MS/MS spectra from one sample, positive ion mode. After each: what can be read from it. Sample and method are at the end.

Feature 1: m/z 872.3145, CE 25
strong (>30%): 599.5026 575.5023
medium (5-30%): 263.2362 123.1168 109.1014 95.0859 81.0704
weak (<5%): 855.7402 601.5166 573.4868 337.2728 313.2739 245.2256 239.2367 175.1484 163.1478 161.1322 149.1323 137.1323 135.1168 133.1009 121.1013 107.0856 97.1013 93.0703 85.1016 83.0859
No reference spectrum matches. No confident formula. Low-mass fragments fit 123.1168 C9H15+, 109.1014 C8H13+, 95.0859 C7H11+, 81.0704 C6H9+. The spectrum may be mixed. Eluted at 16.2 min.

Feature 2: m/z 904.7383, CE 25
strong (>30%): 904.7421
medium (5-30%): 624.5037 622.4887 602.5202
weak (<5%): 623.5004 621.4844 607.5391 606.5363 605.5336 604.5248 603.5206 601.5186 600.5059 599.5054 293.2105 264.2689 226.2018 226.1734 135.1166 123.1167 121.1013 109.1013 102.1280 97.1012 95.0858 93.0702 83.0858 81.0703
Best ion formula, uncertain: C57H100NaO6+. What was isolated is the M+1 isotope of that ion. Eluted at 16.3 min.

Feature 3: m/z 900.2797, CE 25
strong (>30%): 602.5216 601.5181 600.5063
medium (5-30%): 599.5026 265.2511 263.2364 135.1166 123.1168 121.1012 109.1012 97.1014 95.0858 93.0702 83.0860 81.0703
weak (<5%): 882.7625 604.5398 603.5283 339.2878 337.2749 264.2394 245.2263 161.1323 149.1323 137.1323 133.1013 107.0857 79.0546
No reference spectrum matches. No confident formula. Low-mass fragments fit 135.1166 C10H15+, 123.1168 C9H15+, 121.1012 C9H13+, 109.1012 C8H13+, 97.1014 C7H13+, 95.0858 C7H11+, 93.0702 C7H9+, 83.0860 C6H11+, 81.0703 C6H9+. The spectrum may be mixed. Eluted at 16.3 min.

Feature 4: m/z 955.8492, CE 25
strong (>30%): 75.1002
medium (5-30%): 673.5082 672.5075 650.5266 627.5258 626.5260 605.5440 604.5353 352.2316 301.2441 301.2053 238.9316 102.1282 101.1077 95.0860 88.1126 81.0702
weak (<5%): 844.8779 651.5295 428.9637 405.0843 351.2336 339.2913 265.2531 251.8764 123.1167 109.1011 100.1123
Best ion formula, uncertain: C61H112NO6+. What was isolated is the M+1 isotope of that ion. Eluted at 16.3 min.

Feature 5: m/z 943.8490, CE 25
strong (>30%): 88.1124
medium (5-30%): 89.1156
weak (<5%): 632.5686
Best ion formula, uncertain: C60H112NO6+. What was isolated is the M+1 isotope of that ion. Confidence 0.81. Eluted at 16.3 min.

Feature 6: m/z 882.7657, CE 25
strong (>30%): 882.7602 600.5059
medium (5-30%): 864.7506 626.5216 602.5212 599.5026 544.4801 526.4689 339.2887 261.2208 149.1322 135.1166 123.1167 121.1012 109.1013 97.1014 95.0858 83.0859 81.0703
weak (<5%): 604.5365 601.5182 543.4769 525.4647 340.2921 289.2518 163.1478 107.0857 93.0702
Ion formula C57H101O6+; adduct and structure open. Class: Glycerolipids. What was isolated is the M+1 isotope of that ion. Confidence 0.96. Eluted at 16.3 min.

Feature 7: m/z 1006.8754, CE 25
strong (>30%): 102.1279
Best ion formula, uncertain: C65H116NO6+. This scan alone may not settle the call. Confidence 0.78. Eluted at 16.3 min.
Peaks: 102.1279 C6H16N+

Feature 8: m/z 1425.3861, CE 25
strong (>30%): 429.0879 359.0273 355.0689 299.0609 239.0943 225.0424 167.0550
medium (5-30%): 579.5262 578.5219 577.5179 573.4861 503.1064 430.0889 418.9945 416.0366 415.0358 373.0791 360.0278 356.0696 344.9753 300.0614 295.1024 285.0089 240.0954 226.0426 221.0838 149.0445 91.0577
Likely siloxane background ion. Confidence 0.95. Eluted at 16.4 min.

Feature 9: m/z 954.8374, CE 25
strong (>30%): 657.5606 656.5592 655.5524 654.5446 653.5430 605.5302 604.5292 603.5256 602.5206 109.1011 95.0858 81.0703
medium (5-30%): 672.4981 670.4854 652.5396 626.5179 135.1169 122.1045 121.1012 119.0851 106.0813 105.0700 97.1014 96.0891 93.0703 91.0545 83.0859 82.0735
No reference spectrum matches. No confident formula. Low-mass fragments fit 135.1169 C10H15+, 121.1012 C9H13+, 119.0851 C9H11+, 109.1011 C8H13+, 105.0700 C8H9+, 97.1014 C7H13+, 95.0858 C7H11+, 93.0703 C7H9+, 91.0545 C7H7+, 83.0859 C6H11+, 81.0703 C6H9+. Eluted at 16.4 min.

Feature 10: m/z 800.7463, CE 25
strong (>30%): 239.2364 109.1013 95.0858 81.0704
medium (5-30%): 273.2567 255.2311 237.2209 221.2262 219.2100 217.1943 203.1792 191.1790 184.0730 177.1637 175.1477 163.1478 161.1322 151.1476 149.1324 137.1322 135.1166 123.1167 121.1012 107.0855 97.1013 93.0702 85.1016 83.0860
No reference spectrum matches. No confident formula. Low-mass fragments fit 163.1478 C12H19+, 161.1322 C12H17+, 151.1476 C11H19+, 149.1324 C11H17+, 137.1322 C10H17+, 135.1166 C10H15+, 123.1167 C9H15+, 121.1012 C9H13+, 109.1013 C8H13+, 107.0855 C8H11+, 97.1013 C7H13+, 95.0858 C7H11+, 93.0702 C7H9+, 85.1016 C6H13+, 83.0860 C6H11+, 81.0704 C6H9+. Eluted at 16.4 min.

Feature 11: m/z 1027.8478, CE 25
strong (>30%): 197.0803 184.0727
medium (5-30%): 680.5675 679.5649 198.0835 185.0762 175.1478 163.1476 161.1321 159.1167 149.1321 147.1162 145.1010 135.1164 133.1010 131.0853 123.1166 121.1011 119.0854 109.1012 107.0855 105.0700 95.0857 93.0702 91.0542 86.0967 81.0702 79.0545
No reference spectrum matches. No confident formula. Low-mass fragments fit 161.1321 C12H17+, 159.1167 C12H15+, 149.1321 C11H17+, 145.1010 C11H13+, 135.1164 C10H15+, 133.1010 C10H13+, 131.0853 C10H11+, 123.1166 C9H15+, 121.1011 C9H13+, 119.0854 C9H11+, 109.1012 C8H13+, 107.0855 C8H11+, 105.0700 C8H9+, 95.0857 C7H11+, 93.0702 C7H9+, 91.0542 C7H7+, 86.0967 C5H12N+, 81.0702 C6H9+, 79.0545 C6H7+. Eluted at 16.4 min.

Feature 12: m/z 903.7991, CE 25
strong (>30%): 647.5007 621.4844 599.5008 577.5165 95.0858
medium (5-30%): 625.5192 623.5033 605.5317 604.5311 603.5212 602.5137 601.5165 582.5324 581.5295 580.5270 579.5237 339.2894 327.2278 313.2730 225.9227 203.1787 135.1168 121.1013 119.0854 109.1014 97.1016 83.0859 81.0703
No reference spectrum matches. No confident formula. Low-mass fragments fit 135.1168 C10H15+, 121.1013 C9H13+, 119.0854 C9H11+, 109.1014 C8H13+, 97.1016 C7H13+, 95.0858 C7H11+, 83.0859 C6H11+, 81.0703 C6H9+. The spectrum may be mixed. Eluted at 16.5 min.

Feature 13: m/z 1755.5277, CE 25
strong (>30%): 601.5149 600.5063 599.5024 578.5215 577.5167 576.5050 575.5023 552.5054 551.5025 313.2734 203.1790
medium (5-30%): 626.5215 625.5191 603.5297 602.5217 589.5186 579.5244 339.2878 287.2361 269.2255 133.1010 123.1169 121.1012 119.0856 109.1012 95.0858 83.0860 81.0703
Ion formula C112H204NO12+; adduct and structure open. Another ion of the same compound would help confirm this. Some main peaks are unassigned, so the spectrum may be mixed. Eluted at 16.5 min.

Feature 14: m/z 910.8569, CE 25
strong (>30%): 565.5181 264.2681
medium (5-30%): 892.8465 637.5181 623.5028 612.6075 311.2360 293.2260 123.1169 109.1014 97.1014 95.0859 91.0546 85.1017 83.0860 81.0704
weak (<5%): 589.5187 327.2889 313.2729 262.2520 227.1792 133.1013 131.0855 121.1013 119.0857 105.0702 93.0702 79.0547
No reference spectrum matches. No confident formula. Low-mass fragments fit 123.1169 C9H15+, 109.1014 C8H13+, 97.1014 C7H13+, 95.0859 C7H11+, 91.0546 C7H7+, 85.1017 C6H13+, 83.0860 C6H11+, 81.0704 C6H9+. The spectrum may be mixed. Eluted at 16.5 min.

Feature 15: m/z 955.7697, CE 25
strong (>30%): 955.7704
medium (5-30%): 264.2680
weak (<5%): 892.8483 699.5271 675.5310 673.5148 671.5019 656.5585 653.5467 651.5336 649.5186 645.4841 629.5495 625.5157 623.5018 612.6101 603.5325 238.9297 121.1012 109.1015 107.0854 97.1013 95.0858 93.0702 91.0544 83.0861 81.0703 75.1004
Ion formula C61H104NaO6+; adduct and structure open. Class: Glycerolipids. Confidence 0.92. The spectrum may be mixed. Eluted at 16.5 min.
Peaks: 955.7704 precursor; 675.5310 C43H72NaO4+; 673.5148 C43H70NaO4+; 671.5019 C43H68NaO4+; 653.5467 C41H74NaO4+; 645.4841 C41H66NaO4+; 625.5157 C39H70NaO4+; 603.5325 C37H72NaO4+; 121.1012 C9H13+; 109.1015 C8H13+; 107.0854 C8H11+; 97.1013 C7H13+; 95.0858 C7H11+; 93.0702 C7H9+; 91.0544 C7H7+; 83.0861 C6H11+; 81.0703 C6H9+

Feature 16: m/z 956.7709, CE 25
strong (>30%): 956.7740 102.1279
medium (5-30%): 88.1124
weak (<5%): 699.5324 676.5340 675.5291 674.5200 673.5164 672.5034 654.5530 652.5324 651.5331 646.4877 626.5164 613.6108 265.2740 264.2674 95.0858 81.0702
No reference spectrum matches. No confident formula. Low-mass fragments fit 102.1279 C6H16N+, 88.1124 C5H14N+. The spectrum may be mixed. Eluted at 16.5 min.

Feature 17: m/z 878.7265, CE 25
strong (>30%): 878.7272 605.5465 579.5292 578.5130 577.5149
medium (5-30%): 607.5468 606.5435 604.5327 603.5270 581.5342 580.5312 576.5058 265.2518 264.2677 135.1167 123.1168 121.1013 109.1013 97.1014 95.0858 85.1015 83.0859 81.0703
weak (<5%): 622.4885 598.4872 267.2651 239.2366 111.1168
Ion formula C55H98NaO6+; adduct and structure open. What was isolated is the M+1 isotope of that ion. The spectrum may be mixed. Eluted at 16.5 min.

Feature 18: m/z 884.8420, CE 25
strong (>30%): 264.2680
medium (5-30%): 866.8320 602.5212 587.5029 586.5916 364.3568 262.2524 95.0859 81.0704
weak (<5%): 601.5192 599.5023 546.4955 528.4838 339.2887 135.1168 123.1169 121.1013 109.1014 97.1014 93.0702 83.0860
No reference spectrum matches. No confident formula. Low-mass fragments fit 95.0859 C7H11+, 81.0704 C6H9+. Eluted at 16.5 min.

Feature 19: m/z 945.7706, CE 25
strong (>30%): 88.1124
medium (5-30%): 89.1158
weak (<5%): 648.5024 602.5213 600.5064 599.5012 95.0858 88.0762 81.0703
Best ion formula, uncertain: C61H102NO6+. Class: Glycerolipids. What was isolated is the M+1 isotope of that ion. Confidence 0.84. The spectrum may be mixed. Eluted at 16.5 min.

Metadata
Species: Mus musculus
Acquired on: Thermo Q Exactive Plus Orbitrap
Material: liver
Genotype: wild type
Method: positive mode, reversed phase C18
Treatment: 24 h fasting, no NAC
Sample: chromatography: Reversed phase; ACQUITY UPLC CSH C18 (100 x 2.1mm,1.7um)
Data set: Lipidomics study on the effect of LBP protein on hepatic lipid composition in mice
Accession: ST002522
